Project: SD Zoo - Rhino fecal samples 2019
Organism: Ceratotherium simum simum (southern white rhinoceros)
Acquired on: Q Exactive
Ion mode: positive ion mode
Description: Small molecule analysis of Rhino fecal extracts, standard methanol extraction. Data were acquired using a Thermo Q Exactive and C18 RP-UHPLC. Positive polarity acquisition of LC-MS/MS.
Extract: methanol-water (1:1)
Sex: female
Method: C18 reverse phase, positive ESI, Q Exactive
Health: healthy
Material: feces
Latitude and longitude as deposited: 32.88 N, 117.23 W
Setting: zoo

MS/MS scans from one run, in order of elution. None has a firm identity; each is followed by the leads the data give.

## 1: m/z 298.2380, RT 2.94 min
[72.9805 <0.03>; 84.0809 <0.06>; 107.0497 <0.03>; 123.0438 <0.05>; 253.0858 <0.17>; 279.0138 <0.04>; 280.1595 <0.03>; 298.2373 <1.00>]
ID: Best ion formula, uncertain: C17H32NO3+. A better scan would help confirm this.

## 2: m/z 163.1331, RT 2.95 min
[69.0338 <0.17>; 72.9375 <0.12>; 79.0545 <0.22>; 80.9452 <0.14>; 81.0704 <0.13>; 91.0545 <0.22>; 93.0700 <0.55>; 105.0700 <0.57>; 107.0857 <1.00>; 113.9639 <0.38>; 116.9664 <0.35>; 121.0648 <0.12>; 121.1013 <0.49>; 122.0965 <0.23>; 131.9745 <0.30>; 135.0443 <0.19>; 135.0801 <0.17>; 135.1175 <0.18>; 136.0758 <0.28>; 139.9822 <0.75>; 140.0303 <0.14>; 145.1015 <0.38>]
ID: Likely formula C8H18O3 ([M+H]+, ion C8H19O3+). Much of the strong signal is not assigned to this ion.

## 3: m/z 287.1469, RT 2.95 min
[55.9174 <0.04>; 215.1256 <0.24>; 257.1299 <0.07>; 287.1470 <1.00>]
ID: Likely formula C12H24O6 ([M+Na]+, ion C12H24NaO6+).
Fragment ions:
  287.1470 = precursor
  215.1256 = C9H20NaO4+
Chance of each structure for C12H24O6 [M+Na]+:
  18-Crown-6, C1COCCOCCOCCOCCOCCO1 33%
  other 67%

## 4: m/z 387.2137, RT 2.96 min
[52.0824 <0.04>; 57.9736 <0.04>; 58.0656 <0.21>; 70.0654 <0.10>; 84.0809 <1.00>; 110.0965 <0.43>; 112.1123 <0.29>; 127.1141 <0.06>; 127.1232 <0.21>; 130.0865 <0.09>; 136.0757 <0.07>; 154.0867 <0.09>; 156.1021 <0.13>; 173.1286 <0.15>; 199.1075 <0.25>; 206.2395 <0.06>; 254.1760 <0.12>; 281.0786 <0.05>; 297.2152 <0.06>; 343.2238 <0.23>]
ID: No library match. Formula candidates: C18H31N2O7+ (score 0.09, explains 83%). Mass differences fit CO2 to 343.2238. Small ions: 173.1286 C8H17N2O2+, 156.1021 C8H14NO2+, 154.0867 C8H12NO2+, 136.0757 C8H10NO+, 130.0865 C6H12NO2+, 127.1232 C7H15N2+, 112.1123 C7H14N+, 110.0965 C7H12N+, 84.0809 C5H10N+, 70.0654 C4H8N+, 58.0656 C3H8N+. Commonly read as 84.0809 (lysine or pipecolate immonium), though other structures fit.

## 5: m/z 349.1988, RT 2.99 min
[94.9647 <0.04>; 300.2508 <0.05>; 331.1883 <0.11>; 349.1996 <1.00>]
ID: Best ion formula, uncertain: C18H30NaO5+.
Fragment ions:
  349.1996 = precursor
  331.1883 = C18H28NaO4+

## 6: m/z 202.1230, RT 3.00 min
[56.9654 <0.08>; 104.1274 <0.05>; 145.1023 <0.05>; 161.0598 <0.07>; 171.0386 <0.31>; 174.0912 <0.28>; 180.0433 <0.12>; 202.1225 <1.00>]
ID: Best ion formula, uncertain: C13H16NO+.

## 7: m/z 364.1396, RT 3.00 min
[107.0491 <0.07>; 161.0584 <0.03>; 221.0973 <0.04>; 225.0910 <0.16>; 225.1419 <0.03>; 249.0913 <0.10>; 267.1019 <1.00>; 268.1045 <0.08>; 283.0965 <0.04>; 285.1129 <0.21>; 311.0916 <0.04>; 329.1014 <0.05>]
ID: Ion formula C18H22NO7+; adduct and structure open. A better scan would help confirm this.
Fragment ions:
  329.1014 = C18H17O6+
  285.1129 = C17H17O4+
  283.0965 = C17H15O4+
  267.1019 = C17H15O3+
  249.0913 = C17H13O2+
  225.0910 = C15H13O2+
  221.0973 = C16H13O+
  107.0491 = C7H7O+

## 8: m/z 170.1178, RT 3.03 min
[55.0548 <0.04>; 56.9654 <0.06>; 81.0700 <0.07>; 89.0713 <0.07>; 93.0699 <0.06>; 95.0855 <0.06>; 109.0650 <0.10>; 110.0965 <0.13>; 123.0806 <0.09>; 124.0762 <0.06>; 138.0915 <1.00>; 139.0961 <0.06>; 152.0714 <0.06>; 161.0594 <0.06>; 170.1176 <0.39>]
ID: Likely formula C9H15NO2 ([M+H]+, ion C9H16NO2+).
Fragment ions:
  170.1176 = precursor
  138.0915 = C8H12NO+
  124.0762 = C7H10NO+
  123.0806 = C8H11O+
  110.0965 = C7H12N+
  109.0650 = C7H9O+
  95.0855 = C7H11+
  93.0699 = C7H9+
  81.0700 = C6H9+
  55.0548 = C4H7+

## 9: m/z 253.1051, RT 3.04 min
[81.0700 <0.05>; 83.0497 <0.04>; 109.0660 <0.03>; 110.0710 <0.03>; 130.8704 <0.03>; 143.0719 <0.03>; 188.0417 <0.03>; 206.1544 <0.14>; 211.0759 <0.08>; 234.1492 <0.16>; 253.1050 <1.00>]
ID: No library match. No confident formula. Small ions: 110.0710 C5H8N3+, 83.0497 C5H7O+, 81.0700 C6H9+. Commonly read as 110.0710 (histidine immonium), though other structures fit.

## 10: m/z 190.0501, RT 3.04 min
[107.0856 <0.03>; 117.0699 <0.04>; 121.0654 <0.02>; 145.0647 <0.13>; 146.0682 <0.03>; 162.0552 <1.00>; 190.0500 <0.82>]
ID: [M+H]+ of C10H7NO3; best candidate, uncertain: Kynurenic acid, O=C(O)c1cc(=O)c2ccccc2[nH]1. Likely class: Quinolines and derivatives.
Fragment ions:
  190.0500 = precursor
  162.0552 = C9H8NO2+
Chance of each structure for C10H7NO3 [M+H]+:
  Kynurenic acid, O=C(O)c1cc(=O)c2ccccc2[nH]1 52%
  8-hydroxy-2-quinolinecarboxylic acid, O=C(O)c1ccc2cccc(O)c2n1 7%
  other 41%

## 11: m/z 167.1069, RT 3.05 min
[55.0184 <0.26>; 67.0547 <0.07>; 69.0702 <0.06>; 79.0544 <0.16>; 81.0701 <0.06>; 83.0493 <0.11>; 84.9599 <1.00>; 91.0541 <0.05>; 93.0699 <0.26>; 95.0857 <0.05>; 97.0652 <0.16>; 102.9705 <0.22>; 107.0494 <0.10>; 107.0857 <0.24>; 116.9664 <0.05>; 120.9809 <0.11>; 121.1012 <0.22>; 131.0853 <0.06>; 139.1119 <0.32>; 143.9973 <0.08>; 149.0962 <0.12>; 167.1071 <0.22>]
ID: Ion formula C10H15O2+; adduct and structure open.
Fragment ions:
  167.1071 = precursor
  149.0962 = C10H13O+
  139.1119 = C9H15O+
  131.0853 = C10H11+
  121.1012 = C9H13+
  107.0857 = C8H11+
  107.0494 = C7H7O+
  97.0652 = C6H9O+
  95.0857 = C7H11+
  93.0699 = C7H9+
  91.0541 = C7H7+
  83.0493 = C5H7O+
  81.0701 = C6H9+
  79.0544 = C6H7+
  69.0702 = C5H9+
  67.0547 = C5H7+
  55.0184 = C3H3O+

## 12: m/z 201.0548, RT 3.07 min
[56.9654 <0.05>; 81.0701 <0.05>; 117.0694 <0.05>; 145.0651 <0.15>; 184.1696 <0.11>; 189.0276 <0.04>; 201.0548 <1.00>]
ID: Best ion formula, uncertain: C12H9O3+.

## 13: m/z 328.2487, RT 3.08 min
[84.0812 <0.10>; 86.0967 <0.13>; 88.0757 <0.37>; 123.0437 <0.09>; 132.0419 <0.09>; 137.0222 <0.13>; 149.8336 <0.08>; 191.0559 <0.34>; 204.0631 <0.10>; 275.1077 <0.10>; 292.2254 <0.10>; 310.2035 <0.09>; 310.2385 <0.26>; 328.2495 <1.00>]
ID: Best ion formula, uncertain: C18H34NO4+. A better scan would help confirm this.
Fragment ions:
  328.2495 = precursor
  310.2385 = C18H32NO3+
  123.0437 = C7H7O2+
  88.0757 = C4H10NO+
  86.0967 = C5H12N+
  84.0812 = C5H10N+
Chance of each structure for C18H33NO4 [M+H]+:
  14-morpholin-4-yl-14-oxotetradecanoic acid, O=C(O)CCCCCCCCCCCCC(=O)N1CCOCC1 18%
  other 82%

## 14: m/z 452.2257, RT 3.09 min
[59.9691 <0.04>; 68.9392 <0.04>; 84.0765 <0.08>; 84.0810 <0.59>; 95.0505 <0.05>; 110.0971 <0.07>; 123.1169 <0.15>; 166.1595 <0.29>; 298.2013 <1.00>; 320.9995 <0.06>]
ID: Likely formula C21H35NO8 ([M+Na]+, ion C21H35NNaO8+). A better scan would help confirm this.
Fragment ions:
  298.2013 = C16H28NO4+
  166.1595 = C11H20N+
  123.1169 = C9H15+
  110.0971 = C7H12N+
  84.0810 = C5H10N+
Chance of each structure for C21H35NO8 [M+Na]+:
  COC(=O)CCC(=O)OCCN1C(C)(C)CC(OC(=O)CCC(=O)OC)CC1(C)C 37%
  other 63%

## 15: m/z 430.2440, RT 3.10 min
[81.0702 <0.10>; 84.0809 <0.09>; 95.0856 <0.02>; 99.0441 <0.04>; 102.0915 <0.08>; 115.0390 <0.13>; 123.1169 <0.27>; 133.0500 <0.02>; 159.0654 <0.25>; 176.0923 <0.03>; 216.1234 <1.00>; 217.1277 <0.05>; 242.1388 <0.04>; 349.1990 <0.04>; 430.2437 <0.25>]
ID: [M+H]+ of C21H35NO8, probably COC(=O)CCC(=O)OCCN1C(C)(C)CC(OC(=O)CCC(=O)OC)CC1(C)C. Likely class: Carboxylic acids and derivatives.
Fragment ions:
  430.2437 = precursor
  216.1234 = C10H18NO4+
  159.0654 = C7H11O4+ from *CCOC(=O)CCC(=O)OC
  123.1169 = C9H15+
  115.0390 = C5H7O3+ from *C(=O)CCC(=O)OC
  102.0915 = C5H12NO+
  84.0809 = C5H10N+ tetrahydropyridinium (piperidine type)
  81.0702 = C6H9+
Chance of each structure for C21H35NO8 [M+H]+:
  COC(=O)CCC(=O)OCCN1C(C)(C)CC(OC(=O)CCC(=O)OC)CC1(C)C 78%
  other 22%

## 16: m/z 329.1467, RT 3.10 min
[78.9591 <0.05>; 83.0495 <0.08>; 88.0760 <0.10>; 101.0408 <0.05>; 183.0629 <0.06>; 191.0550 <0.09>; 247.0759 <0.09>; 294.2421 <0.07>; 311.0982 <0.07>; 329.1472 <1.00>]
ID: Best ion formula, uncertain: C16H22N2NaO4+. A better scan would help confirm this.

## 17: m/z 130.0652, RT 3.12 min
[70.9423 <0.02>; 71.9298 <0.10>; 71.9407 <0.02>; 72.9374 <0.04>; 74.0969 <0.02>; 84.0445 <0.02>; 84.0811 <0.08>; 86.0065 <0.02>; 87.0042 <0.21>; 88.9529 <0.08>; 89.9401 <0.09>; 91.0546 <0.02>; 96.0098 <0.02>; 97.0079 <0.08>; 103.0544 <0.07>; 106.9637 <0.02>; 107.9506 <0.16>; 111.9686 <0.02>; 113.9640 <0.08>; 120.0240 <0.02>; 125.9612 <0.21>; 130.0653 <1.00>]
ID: Best ion formula, uncertain: C9H8N+.

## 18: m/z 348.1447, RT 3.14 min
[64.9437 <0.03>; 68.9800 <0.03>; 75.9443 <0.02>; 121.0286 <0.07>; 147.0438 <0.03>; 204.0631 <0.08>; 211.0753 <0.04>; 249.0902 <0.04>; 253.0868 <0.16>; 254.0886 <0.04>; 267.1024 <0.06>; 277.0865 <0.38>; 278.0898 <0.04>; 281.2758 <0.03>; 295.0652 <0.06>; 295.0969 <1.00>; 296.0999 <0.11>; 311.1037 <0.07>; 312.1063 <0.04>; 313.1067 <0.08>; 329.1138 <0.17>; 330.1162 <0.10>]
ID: Likely formula C18H18O6 ([M+NH4]+, ion C18H22NO6+).
Fragment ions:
  313.1067 = C18H17O5+
  295.0969 = C18H15O4+
  277.0865 = C18H13O3+
  267.1024 = C17H15O3+
  253.0868 = C16H13O3+
  211.0753 = C14H11O2+
  121.0286 = C7H5O2+
Chance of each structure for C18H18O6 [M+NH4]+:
  O=C(O)CCc1ccc(O)c(-c2cc(CCC(=O)O)ccc2O)c1 12%
  other 88%

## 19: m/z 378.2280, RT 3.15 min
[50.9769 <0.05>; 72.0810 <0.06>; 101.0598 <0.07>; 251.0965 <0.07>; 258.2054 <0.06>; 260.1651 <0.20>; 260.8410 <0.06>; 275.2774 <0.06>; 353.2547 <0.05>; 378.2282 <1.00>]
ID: Best ion formula, uncertain: C21H32NO5+.

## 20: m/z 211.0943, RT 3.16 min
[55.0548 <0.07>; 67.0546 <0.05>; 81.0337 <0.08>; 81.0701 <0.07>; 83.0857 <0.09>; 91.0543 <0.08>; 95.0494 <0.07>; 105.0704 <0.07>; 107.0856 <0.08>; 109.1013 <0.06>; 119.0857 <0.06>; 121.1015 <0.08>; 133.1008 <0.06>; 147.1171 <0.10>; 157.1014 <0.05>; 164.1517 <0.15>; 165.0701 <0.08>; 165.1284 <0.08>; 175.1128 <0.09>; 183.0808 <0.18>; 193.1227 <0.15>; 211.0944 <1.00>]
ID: Likely formula C9H16O4 ([M+Na]+, ion C9H16NaO4+).

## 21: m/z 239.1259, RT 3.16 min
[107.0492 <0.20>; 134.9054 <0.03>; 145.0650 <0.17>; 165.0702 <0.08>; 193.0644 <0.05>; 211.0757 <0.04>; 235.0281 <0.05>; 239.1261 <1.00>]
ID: Best ion formula, uncertain: C11H20NaO4+. A better scan would help confirm this.

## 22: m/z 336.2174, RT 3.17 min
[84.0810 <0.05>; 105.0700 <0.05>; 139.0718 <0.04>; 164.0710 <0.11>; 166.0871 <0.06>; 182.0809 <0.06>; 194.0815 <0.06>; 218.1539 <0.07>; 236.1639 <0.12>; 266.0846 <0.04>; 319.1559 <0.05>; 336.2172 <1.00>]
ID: Best ion formula, uncertain: C19H30NO4+.
Fragment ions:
  336.2172 = precursor
  236.1639 = C14H22NO2+
  218.1539 = C14H20NO+
  194.0815 = C10H12NO3+
  182.0809 = C9H12NO3+
  166.0871 = C9H12NO2+
  164.0710 = C9H10NO2+
  105.0700 = C8H9+
  84.0810 = C5H10N+
Chance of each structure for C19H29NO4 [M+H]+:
  COc1ccc(C(CO)C2CCCCN2C(=O)OC(C)(C)C)cc1 14%
  CC(C)(C)OC(=O)NC(CC(=O)O)Cc1ccc(C(C)(C)C)cc1 6%
  2-(decanoylamino)-3-hydroxy-3-phenylpropanoic acid, CCCCCCCCCC(=O)NC(C(=O)O)C(O)c1ccccc1 3%
  other 77%
